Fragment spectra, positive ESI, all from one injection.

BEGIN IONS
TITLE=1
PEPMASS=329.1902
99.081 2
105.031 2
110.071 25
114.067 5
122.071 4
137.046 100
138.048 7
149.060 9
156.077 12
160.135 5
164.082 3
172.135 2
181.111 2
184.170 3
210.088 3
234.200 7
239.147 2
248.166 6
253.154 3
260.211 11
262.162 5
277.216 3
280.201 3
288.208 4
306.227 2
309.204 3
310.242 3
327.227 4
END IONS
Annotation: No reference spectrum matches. No formula scored well. By mass alone: 110.071 C5H8N3+. Commonly read as 110.071 (histidine immonium), though other structures fit. It comes off at 4.1 min.

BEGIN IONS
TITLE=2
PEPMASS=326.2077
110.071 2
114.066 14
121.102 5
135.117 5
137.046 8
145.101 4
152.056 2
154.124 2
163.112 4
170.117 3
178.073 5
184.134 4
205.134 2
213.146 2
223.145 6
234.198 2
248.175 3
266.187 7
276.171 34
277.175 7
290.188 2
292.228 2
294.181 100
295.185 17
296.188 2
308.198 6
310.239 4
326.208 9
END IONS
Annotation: Ion formula probably C16H28N3O4+. Estimated probability 0.59. It comes off at 4.0 min.
Fragment ions: 114.066 C4H8N3O+ | 121.102 C9H13+ | 135.117 C10H15+ (loss of C6H13N3O4) | 223.145 C12H19N2O2+ (loss of C4H9NO2) | 266.187 C14H24N3O2+ (loss of C2H4O2) | 276.171 C15H22N3O2+ (loss of CH6O2) | 294.181 C15H24N3O3+ (loss of CH4O) | 326.208 C16H28N3O4+ (precursor)

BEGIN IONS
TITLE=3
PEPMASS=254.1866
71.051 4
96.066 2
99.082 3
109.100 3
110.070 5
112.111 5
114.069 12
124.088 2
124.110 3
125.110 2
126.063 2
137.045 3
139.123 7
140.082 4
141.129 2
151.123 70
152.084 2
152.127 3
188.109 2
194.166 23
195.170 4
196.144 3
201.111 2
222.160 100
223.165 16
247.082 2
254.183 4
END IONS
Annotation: Likely formula C13H23N3O2 ([M+H]+, ion C13H24N3O2+). Estimated probability 0.77. It comes off at 4.3 min.
Fragment ions: 139.123 C8H15N2+ (loss of C5H9NO2) | 151.123 C9H15N2+ (loss of C4H9NO2) | 194.166 C11H20N3+ (loss of C2H4O2) | 222.160 C12H20N3O+ (loss of CH4O)

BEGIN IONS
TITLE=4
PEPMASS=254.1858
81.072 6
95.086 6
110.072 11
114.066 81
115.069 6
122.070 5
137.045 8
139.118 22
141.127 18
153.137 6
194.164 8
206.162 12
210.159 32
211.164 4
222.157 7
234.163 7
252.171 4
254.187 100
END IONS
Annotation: Ion formula probably C13H24N3O2+. This scan alone may not settle the call. Estimated probability 0.76. It comes off at 4.1 min.
Fragment ions: 95.086 C7H11+ (loss of C6H13N3O2) | 110.072 C5H8N3+ (loss of C8H16O2) | 114.066 C4H8N3O+ (loss of C9H16O) | 254.187 C13H24N3O2+ (precursor)

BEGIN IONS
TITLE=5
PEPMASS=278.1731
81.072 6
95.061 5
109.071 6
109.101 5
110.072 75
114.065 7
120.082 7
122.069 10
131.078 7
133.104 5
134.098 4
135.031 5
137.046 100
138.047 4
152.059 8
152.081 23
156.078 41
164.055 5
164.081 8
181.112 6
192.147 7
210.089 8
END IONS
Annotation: Ion formula probably C14H25NNaO3+. Another ion of the same compound would help confirm this. Estimated probability 0.78. It comes off at 4.2 min.
Fragment ions: 109.101 C8H13+ (loss of C6H12NNaO3) | 134.098 C9H12N+ (loss of C5H13NaO3)

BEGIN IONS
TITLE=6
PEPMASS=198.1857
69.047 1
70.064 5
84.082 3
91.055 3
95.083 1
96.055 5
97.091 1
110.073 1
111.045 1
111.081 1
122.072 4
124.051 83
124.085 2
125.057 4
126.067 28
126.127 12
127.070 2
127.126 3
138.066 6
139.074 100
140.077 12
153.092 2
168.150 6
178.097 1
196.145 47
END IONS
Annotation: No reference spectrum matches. No formula scored well. By mass alone: 168.150 C9H18N3+. It comes off at 4.0 min.

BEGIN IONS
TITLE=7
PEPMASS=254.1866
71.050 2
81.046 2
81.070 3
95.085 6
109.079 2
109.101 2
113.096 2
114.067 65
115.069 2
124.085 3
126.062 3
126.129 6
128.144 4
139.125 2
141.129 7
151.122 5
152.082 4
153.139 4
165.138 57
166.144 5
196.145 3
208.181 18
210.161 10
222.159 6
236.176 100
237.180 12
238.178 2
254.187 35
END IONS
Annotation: Likely formula C13H23N3O2 ([M+H]+, ion C13H24N3O2+). Estimated probability 0.76. It comes off at 4.3 min.
Fragment ions: 95.085 C7H11+ (loss of C6H13N3O2) | 114.067 C4H8N3O+ (loss of C9H16O) | 141.129 C9H17O+ (loss of C4H7N3O) | 165.138 C10H17N2+ (loss of C3H7NO2) | 208.181 C12H22N3+ (loss of CH2O2) | 210.161 C11H20N3O+ (loss of C2H4O) | 236.176 C13H22N3O+ (loss of H2O) | 254.187 C13H24N3O2+ (precursor)

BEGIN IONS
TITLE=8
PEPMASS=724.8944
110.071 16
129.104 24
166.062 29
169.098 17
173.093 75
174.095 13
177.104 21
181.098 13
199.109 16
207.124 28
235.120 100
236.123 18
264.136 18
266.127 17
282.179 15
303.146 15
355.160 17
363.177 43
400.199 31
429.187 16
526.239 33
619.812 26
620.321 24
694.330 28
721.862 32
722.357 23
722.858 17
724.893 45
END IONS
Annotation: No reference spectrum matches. No formula scored well. By mass alone: 110.071 C5H8N3+. Commonly read as 110.071 (histidine immonium), though other structures fit. It comes off at 4.2 min.

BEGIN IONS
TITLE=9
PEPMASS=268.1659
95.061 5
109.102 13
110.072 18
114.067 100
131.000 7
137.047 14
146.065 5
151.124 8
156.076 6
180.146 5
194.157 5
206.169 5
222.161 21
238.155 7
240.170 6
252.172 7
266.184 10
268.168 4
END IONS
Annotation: Ion formula probably C13H22N3O3+. Estimated probability 0.51. It comes off at 4.0 min.
Fragment ions: 95.061 C5H7N2+ (loss of C8H15NO3) | 109.102 C8H13+ (loss of C5H9N3O3) | 110.072 C5H8N3+ (loss of C8H14O3) | 114.067 C4H8N3O+ (loss of C9H14O2) | 137.047 C7H7NO2+• | 238.155 C12H20N3O2+ (loss of CH2O) | 268.168 C13H22N3O3+ (precursor)

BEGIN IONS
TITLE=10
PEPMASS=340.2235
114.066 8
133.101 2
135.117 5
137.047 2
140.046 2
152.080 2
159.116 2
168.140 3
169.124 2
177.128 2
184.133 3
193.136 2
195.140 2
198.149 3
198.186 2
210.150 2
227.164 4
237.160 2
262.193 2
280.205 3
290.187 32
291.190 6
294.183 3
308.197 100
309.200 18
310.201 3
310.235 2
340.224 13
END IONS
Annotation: Ion formula probably C17H30N3O4+. Estimated probability 0.50. It comes off at 4.3 min.
Fragment ions: 114.066 C4H8N3O+ | 135.117 C10H15+ | 290.187 C16H24N3O2+ (loss of CH6O2) | 308.197 C16H26N3O3+ (loss of CH4O) | 340.224 C17H30N3O4+ (precursor)

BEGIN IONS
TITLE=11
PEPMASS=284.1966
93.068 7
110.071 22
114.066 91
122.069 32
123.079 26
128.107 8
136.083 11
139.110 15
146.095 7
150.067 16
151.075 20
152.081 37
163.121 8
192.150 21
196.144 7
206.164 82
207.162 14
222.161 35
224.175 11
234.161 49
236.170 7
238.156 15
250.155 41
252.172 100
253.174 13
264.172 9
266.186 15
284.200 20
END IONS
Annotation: Likely formula C14H25N3O3 ([M+H]+, ion C14H26N3O3+). This scan alone may not settle the call. Estimated probability 0.85. It comes off at 4.2 min.
Fragment ions: 110.071 C5H8N3+ (loss of C9H18O3) | 114.066 C4H8N3O+ (loss of C10H18O2) | 123.079 C6H9N3+• | 128.107 C7H14NO+ (loss of C7H12N2O2) | 150.067 C7H8N3O+ (loss of C7H18O2) | 151.075 C7H9N3O+• | 152.081 C7H10N3O+ (loss of C7H16O2) | 192.150 C11H18N3+ (loss of C3H8O3) | 196.144 C10H18N3O+ (loss of C4H8O2) | 207.162 C13H21NO+• | 222.161 C12H20N3O+ (loss of C2H6O2) | 234.161 C13H20N3O+ (loss of CH6O2) | 238.156 C12H20N3O2+ (loss of C2H6O) | 250.155 C13H20N3O2+ (loss of CH6O) | 266.186 C14H24N3O2+ (loss of H2O) | 284.200 C14H26N3O3+ (precursor)

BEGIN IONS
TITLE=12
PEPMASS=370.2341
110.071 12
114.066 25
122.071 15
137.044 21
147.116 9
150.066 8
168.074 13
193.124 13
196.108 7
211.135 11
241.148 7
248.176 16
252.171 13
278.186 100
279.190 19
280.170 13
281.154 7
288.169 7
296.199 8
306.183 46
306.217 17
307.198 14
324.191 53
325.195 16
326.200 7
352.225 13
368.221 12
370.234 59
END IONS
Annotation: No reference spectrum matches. Candidate ion formulas, none certain: C18H32N3O5+ 0.88. Top candidate: [M+H]+ of C18H31N3O5. Under C18H32N3O5+: peaks explained: 324.191 C16H26N3O4+, 306.217 C17H28N3O2+, 278.186 C15H24N3O2+, 252.171 C13H22N3O2+, 248.176 C14H22N3O+, 196.108 C9H14N3O2+, 150.066 C7H8N3O+, 137.044 C4H9O5+, 122.071 C6H8N3+, 114.066 C4H8N3O+, 110.071 C5H8N3+. Neutral losses: C2H6O to 324.191, CH2O2 + H2O to 306.217. It comes off at 4.2 min.

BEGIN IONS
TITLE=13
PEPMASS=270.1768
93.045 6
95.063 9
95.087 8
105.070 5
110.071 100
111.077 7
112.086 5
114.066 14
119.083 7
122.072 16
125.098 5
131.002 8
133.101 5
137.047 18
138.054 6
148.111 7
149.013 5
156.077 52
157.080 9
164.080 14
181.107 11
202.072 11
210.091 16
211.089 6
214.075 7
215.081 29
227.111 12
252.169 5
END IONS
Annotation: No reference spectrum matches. No formula scored well. By mass alone: 122.072 C6H8N3+. It comes off at 4.3 min.

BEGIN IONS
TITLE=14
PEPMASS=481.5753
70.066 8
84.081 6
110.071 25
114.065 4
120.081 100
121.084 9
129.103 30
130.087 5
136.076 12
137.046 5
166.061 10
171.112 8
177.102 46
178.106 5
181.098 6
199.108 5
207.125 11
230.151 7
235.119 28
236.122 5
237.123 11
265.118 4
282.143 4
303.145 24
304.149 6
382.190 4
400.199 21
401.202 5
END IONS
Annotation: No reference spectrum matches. No formula scored well. By mass alone: 136.076 C8H10NO+, 130.087 C6H12NO2+, 129.103 C6H13N2O+, 120.081 C8H10N+, 110.071 C5H8N3+, 84.081 C5H10N+. Commonly read as 120.081 (phenylalanine immonium), 110.071 (histidine immonium), though other structures fit. It comes off at 4.2 min.

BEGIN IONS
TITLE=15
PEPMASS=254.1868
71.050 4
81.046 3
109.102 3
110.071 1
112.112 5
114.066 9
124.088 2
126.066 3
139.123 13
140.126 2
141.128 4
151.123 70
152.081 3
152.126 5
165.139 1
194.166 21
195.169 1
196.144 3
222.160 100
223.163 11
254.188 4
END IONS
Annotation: Likely formula C13H23N3O2 ([M+H]+, ion C13H24N3O2+). Estimated probability 0.78. It comes off at 4.2 min.
Fragment ions: 112.112 C7H14N+ (loss of C6H10N2O2) | 114.066 C4H8N3O+ (loss of C9H16O) | 139.123 C8H15N2+ (loss of C5H9NO2) | 151.123 C9H15N2+ (loss of C4H9NO2) | 194.166 C11H20N3+ (loss of C2H4O2) | 222.160 C12H20N3O+ (loss of CH4O) | 254.188 C13H24N3O2+ (precursor)

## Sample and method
Source given for the study: food metagenome
Mass spectrometer: maXis
Method: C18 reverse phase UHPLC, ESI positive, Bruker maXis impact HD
Setting: solid material, frozen
Extract: ethanol-water (19:1)
Material: Salami_dry_or_hard
Project: GFOP - Food - Beverage - Data set 1
Accession: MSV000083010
